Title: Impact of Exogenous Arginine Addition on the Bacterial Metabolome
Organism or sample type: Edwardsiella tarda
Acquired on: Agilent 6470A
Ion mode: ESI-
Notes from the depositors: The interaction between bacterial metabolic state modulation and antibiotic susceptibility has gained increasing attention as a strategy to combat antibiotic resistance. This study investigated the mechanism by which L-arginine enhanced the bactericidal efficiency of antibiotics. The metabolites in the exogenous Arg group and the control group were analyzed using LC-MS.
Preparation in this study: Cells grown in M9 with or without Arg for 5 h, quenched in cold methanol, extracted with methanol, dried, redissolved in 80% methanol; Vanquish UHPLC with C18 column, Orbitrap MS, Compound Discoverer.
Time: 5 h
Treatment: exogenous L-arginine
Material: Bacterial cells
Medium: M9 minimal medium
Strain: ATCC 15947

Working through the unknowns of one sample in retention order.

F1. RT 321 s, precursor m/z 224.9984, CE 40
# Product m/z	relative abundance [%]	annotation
68.9945	21	CF3-
70.9925	15	C3FO-
92.9945	37	C3F3-
111.0051	44	C3H2F3O-
117.0140	12	C5H3F2O-
120.9896	18	C4F3O-
122.8930	15
123.9011	16
128.9947	21	C3HF4O- (loss of C2H2F2O2)
130.9913	24	C3F5- (loss of C2H3FO3)
137.0217	16
140.9955	23	C4HF4O- (loss of CH2F2O2)
142.9911	20	C4F5- (loss of CH3FO3)
156.9899	13	C4HF4O2- (loss of CH2F2O)
161.0026	32	C4H2F5O- (loss of CHFO2)
181.0101	19	C4H3F6O- (loss of CO2)
184.9845	14
204.9914	27	C5H2F5O3- (loss of HF)
205.0105	13
218.8639	19
218.8908	46
224.9988	100	C5H3F6O3- (precursor)
Result: Ion formula probably C5H3F6O3-. Estimated probability 0.75.

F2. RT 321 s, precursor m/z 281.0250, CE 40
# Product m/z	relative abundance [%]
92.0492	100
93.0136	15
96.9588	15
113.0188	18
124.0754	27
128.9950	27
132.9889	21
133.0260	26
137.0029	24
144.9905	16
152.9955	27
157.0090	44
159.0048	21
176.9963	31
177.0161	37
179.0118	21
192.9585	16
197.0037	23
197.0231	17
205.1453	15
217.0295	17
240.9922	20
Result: Tentative formulas, best first: C8H13N2O5S2- (96% of fragment height). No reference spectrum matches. The spectrum may be mixed.

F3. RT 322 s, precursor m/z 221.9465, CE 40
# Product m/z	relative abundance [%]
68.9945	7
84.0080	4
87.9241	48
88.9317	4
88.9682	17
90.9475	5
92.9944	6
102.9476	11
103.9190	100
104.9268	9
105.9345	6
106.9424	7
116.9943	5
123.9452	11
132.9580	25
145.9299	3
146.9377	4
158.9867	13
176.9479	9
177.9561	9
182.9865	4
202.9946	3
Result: Likely inorganic or metal-containing ion. Estimated probability 0.80.

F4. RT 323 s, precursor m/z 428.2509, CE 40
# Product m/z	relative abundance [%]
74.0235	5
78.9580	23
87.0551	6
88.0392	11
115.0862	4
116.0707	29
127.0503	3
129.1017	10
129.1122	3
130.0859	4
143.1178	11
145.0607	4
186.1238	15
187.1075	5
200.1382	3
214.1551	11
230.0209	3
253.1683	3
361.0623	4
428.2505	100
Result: No confident formula. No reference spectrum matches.

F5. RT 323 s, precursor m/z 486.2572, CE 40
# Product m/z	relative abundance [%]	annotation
70.0287	7	C3H4NO-
78.9580	48
88.0392	23	C3H6NO2-
96.0081	9	C4H2NO2-
96.9684	10
115.0856	7
116.0701	15	C5H10NO2-
127.0500	21	C5H7N2O2-
128.0342	23	C5H6NO3-
130.0864	18	C6H12NO2-
183.1132	9	C9H15N2O2-
186.1239	13	C8H16N3O2-
199.0718	8	C8H11N2O4-
224.8293	9
256.8256	8
281.1145	15
357.0911	12
369.0892	10
468.2487	30
486.2574	100	C21H36N5O8- (precursor)
Result: Ion formula C21H36N5O8-; adduct and structure open. This scan alone may not settle the call. Estimated probability 0.97.

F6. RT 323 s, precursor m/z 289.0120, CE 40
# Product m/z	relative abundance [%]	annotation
92.9946	28	C3F3-
99.0037	31
103.9181	22
111.0043	27
116.9945	48	C5F3-
128.9957	67
131.0116	24
144.9894	27
154.9915	32
156.9891	24
161.0210	23
164.9960	100
174.9537	22
185.0027	70
204.9892	31
205.0090	32
225.0168	49
228.9927	31
256.9884	31
270.9213	29
271.0044	44
289.0117	93	C12H5F4O4- (precursor)
Result: Ion formula probably C12H5F4O4-. Estimated probability 0.68.

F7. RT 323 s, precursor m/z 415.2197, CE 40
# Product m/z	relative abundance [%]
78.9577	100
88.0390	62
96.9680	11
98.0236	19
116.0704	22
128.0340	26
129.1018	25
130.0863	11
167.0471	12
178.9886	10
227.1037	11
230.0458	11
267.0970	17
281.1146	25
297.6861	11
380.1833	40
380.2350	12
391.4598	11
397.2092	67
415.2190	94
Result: Losses from the precursor: H2O to 397.2092, H2O + NH3 to 380.1833. No confident formula. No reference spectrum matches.

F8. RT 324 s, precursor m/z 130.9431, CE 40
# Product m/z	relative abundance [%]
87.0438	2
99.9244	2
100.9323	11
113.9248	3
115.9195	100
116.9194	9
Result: Likely inorganic or metal-containing ion. Estimated probability 0.80.

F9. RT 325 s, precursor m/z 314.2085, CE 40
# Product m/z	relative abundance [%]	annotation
88.0392	47	C3H6NO2-
94.9928	3
115.0864	4	C5H11N2O-
116.0705	36	C5H10NO2-
116.9944	8	C2HN2O4-
129.1018	3	C6H13N2O-
144.9894	3
146.0815	4	C6H12NO3-
157.1336	4	C8H17N2O-
171.1494	8	C9H19N2O-
182.9863	5
197.1299	4	C10H17N2O2-
212.9970	4
217.9321	8
217.9586	26
225.1592	8	C12H21N2O2- (loss of C3H7NO2)
230.9887	3
270.2183	11	C14H28N3O2- (loss of CO2)
277.1225	7
278.1242	5
296.9988	3
314.2084	100	C15H28N3O4- (precursor)
Result: Ion formula probably C15H28N3O4-. Estimated probability 0.63.
Chance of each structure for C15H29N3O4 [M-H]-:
  Leu-Leu-Ala, CC(C)CC(N)C(=O)NC(CC(C)C)C(=O)NC(C)C(=O)O: 0.24
  CC(C)C(N)C(=O)NC(C(=O)NC(C(=O)O)C(C)C)C(C)C: 0.13
  Ile-Ile-Ala, CCC(C)C(N)C(=O)NC(C(=O)NC(C)C(=O)O)C(C)CC: 0.07
  Leu-Ile-Ala, CCC(C)C(NC(=O)C(N)CC(C)C)C(=O)NC(C)C(=O)O: 0.04
  not listed: 0.52

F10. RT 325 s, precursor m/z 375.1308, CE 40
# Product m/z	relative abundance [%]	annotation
103.0172	2
124.9832	2
198.0665	3
212.0814	19	C12H10N3O-
241.0718	10
255.0885	100
255.1198	4
256.0904	4
Result: Likely Riboflavin, Cc1cc2nc3c(=O)[nH]c(=O)nc-3n(CC(O)C(O)C(O)CO)c2cc1C (C17H20N4O6, [M-H]-). Likely class: Pteridines and derivatives. Estimated probability 0.79.
Chance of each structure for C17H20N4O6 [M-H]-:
  Riboflavin, Cc1cc2nc3c(=O)[nH]c(=O)nc-3n(CC(O)C(O)C(O)CO)c2cc1C: 0.79
  Cc1cc(CC(O)C(O)C(O)CO)c2nc3[nH]c(=O)[nH]c(=O)c3nc2c1C: 0.07
  Cc1cc2nc(-c3nnco3)c(=O)n(CC(O)C(O)C(O)CO)c2cc1C: 0.04
  not listed: 0.10

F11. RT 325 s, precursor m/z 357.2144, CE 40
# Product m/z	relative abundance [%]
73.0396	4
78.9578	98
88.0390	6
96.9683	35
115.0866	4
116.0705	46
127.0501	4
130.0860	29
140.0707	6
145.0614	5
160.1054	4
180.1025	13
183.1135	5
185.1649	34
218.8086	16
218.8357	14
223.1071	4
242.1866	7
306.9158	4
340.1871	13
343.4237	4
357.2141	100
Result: Ion formula C16H29N4O5-; adduct and structure open. This scan alone may not settle the call. The spectrum may be mixed.

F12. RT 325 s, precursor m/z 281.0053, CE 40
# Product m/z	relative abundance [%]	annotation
92.0495	8
93.0138	8
113.0196	12
116.9948	7	C5F3-
128.9948	16
129.0144	9
132.9895	12	C5F3O-
133.0259	16	C6H4F3-
137.0030	14
152.9957	13
156.9901	12	C4HF4O2-
157.0097	16	C4H4F3O3-
159.0052	8	C4H3F4O2-
176.9964	19	C4H2F5O2-
177.0163	23	C4H5F4O3-
179.0117	16	C4H4F5O2-
192.9920	8
197.0029	14
197.0222	10
217.0297	7
224.8344	7
281.0047	100	C7H6F5O6- (precursor)
Result: Ion formula probably C7H6F5O6-. This ion alone may not settle the call. Estimated probability 0.78. The spectrum may be mixed.

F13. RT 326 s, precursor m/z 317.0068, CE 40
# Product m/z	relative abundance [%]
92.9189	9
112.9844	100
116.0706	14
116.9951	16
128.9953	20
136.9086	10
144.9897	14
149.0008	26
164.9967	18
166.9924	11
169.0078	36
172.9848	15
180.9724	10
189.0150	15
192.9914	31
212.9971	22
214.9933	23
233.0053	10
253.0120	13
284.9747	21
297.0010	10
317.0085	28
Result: No confident formula. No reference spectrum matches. The spectrum may be mixed.

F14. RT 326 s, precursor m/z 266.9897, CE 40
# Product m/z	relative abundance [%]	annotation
92.9946	24	C3F3-
94.9929	34
99.0039	34
114.9989	27
116.9945	57	C5F3-
119.0104	51	C5H2F3-
128.9957	25
130.9936	40
135.0054	23	C5H2F3O-
139.0168	25
142.9935	34
163.0004	75
164.9961	25
178.9918	29
182.9866	34
183.0067	41
202.9932	24
203.0130	47
206.9877	28	C5HF6O2- (loss of C2HFO)
246.9823	29	C7HF6O3- (loss of HF)
247.0041	26
266.9893	100	C7H2F7O3- (precursor)
Result: Ion formula probably C7H2F7O3-. This ion alone may not settle the call. Estimated probability 0.85. The spectrum may be mixed.

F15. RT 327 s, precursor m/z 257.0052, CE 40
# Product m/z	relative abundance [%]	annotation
78.9989	16
90.9987	14
92.9944	30	C3F3-
102.9987	23
104.9942	27	C4F3-
111.0050	25
116.9271	19
123.0053	12	C4H2F3O-
125.0012	17
128.9956	29
129.0138	12	C6H3F2O-
132.9895	21	C5F3O-
152.9959	48
173.0024	36	C5H2F5O- (loss of CH2F2O2)
188.9967	11	C5H2F5O2- (loss of CH2F2O)
193.0089	47	C5H3F6O- (loss of CHFO2)
213.0151	22	C5H4F7O- (loss of CO2)
214.0615	100
216.9914	10
221.1472	26
236.9980	17	C6H3F6O3- (loss of HF)
257.0053	79	C6H4F7O3- (precursor)
Result: Ion formula probably C6H4F7O3-. Estimated probability 0.84. The spectrum may be mixed.

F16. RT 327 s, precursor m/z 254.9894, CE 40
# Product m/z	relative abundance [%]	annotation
92.9944	21	C3F3-
104.9945	42	C4F3-
108.0205	6
116.9946	4
121.0284	15
128.9948	3
142.9914	44	C4F5-
152.9960	4
161.0207	7
166.9923	9
170.9866	100
171.0252	3
178.9914	5	C4HF6O- (loss of C2HFO2)
187.0005	34
187.0179	6
190.9930	38	C5HF6O- (loss of CHFO2)
194.9879	5	C4HF6O2- (loss of C2HFO)
211.0006	3
212.0823	16
214.9948	10
235.0023	5
240.0648	13
Result: Ion formula probably C6H2F7O3-. Estimated probability 0.80.

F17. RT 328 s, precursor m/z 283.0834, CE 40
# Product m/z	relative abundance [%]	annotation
86.0236	29	C3H4NO2-
92.0494	30	C6H6N-
104.9944	12
111.0037	10
116.0497	20	C8H6N-
132.9892	13
138.9990	10
142.0648	14	C10H8N-
159.0052	14
170.9866	16
171.0912	33	C11H11N2-
179.0117	14
198.9813	13
212.0815	10	C12H10N3O- (loss of C2HNO2)
215.0817	100	C12H11N2O2- (loss of C2N2O)
219.1109	31
237.0634	11
241.0730	13	C12H9N4O2- (loss of C2H2O)
255.0873	9	C13H11N4O2- (loss of CO)
262.9936	9
265.0726	60	C14H9N4O2- (loss of H2O)
283.0846	97	C14H11N4O3- (precursor)
Result: C14H11N4O3-; most likely C14H12N4O3 as [M-H]-. No structure assigned. Estimated probability 0.72. The spectrum may be mixed.

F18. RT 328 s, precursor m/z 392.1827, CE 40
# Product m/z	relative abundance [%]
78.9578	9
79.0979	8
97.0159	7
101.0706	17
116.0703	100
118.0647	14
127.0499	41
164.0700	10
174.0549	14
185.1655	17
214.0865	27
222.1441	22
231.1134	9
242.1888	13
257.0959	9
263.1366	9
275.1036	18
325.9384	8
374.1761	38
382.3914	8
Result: Tentative formulas, best first: C16H30N3O6S- (86% of fragment height). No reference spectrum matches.

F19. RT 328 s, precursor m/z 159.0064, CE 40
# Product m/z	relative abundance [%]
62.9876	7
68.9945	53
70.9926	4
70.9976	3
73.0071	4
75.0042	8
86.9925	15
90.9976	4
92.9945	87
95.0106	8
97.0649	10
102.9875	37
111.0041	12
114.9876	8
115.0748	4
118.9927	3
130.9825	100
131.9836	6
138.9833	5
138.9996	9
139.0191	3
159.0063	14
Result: Ion formula C7H4NaO3-; adduct and structure open. This ion alone may not settle the call. The spectrum may be mixed.

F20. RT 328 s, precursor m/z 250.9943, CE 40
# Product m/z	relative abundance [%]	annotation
92.9942	5	C3F3-
99.0035	9	C5HF2-
99.9239	4
115.9193	7
116.9946	16	C5F3-
126.9986	7
142.9920	4	C4F5-
147.0052	18
154.9917	4
163.0381	5
166.9912	4
167.0111	8
182.9874	19
183.0041	5
186.9992	5
187.0177	5
210.9809	19
211.0003	4
224.8326	4
230.9875	28	C7HF6O2- (loss of HF)
231.0085	4
250.9939	100	C7H2F7O2- (precursor)
Result: Ion formula probably C7H2F7O2-. Estimated probability 0.75. The spectrum may be mixed.

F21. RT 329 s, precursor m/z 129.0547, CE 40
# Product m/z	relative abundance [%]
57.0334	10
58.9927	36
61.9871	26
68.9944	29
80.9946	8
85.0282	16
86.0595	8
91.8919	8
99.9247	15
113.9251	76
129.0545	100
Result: Ion formula C6H9O3-; adduct and structure open. This ion alone may not settle the call.

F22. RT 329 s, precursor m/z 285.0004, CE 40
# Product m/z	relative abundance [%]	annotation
86.9874	25
92.9945	37	C3F3-
104.9946	38	C4F3-
116.9946	61	C5F3-
132.9894	45	C5F3O-
137.0008	62
152.9960	32
154.9918	30
157.0074	34	C5H2F5-
160.9844	44	C3HF4O3-
180.9907	100
181.8970	23
182.9865	35
183.9120	40
200.9969	64
202.9930	29
216.9890	25
220.9834	48	C6F7O- (loss of CH2O2 + H2O)
221.0045	27	C6H3F6O2- (loss of CHFO2)
244.9845	25
264.9926	23	C7H3F6O4- (loss of HF)
268.9433	67
Result: Ion formula C7H4F7O4-; adduct and structure open. This scan alone may not settle the call. Estimated probability 0.96.
